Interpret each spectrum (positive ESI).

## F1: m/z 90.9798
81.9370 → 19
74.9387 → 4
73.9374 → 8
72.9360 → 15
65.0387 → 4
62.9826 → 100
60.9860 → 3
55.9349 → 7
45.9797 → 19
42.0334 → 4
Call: Reads as inorganic or metal-containing ion. Confidence 0.80.

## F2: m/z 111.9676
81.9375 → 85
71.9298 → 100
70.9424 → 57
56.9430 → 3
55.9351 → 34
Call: Reads as inorganic or metal-containing ion. Confidence 0.80.

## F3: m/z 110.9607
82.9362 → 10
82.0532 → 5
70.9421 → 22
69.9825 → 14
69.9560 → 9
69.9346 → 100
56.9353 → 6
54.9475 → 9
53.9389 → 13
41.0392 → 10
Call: Reads as inorganic or metal-containing ion. Confidence 0.80.

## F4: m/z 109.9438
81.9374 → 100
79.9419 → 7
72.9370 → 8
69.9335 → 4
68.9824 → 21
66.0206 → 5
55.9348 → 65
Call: Reads as inorganic or metal-containing ion. Confidence 0.80.

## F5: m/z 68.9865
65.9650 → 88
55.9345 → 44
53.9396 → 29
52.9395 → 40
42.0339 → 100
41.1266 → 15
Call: Reads as inorganic or metal-containing ion. Confidence 0.80.

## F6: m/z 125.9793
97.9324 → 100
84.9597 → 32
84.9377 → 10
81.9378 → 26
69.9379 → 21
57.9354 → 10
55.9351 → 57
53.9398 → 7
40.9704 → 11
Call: Reads as inorganic or metal-containing ion. Confidence 0.80.

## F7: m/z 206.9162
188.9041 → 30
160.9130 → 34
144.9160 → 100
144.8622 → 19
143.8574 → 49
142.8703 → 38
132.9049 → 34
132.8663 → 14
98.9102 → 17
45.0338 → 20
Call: Unassigned.

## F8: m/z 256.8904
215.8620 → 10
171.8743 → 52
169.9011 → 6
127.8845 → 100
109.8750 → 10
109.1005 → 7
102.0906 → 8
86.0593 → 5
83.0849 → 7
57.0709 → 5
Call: Unknown.

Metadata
Species: Homo sapiens
MS platform: 6545 Q-TOF LC/MS
Dataset: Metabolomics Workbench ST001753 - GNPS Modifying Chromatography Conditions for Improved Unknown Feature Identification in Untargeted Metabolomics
